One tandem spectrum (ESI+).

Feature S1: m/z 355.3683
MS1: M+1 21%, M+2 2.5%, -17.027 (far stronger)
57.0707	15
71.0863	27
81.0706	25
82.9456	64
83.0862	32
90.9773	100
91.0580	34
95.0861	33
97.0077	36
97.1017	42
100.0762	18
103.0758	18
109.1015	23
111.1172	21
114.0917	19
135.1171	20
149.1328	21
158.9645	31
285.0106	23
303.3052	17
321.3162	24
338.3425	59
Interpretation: Precursor loses NH3 to 338.3425. Peaks explained: 338.3425 C22H44NO+, 97.1017 C7H13+, 95.0861 C7H11+, 83.0862 C6H11+, 81.0706 C6H9+, 71.0863 C5H11+. Best ion formula, uncertain: C22H47N2O+. Elutes at 6.8 min. Collision energy 27.5.

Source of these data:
Instrument: Thermo Q Exactive Orbitrap
Study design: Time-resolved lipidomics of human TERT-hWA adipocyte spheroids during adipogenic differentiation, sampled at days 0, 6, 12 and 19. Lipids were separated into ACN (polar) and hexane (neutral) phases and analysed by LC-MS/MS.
This injection: method: hexane phase; reversed phase C18; positive mode; run type: blank
Title: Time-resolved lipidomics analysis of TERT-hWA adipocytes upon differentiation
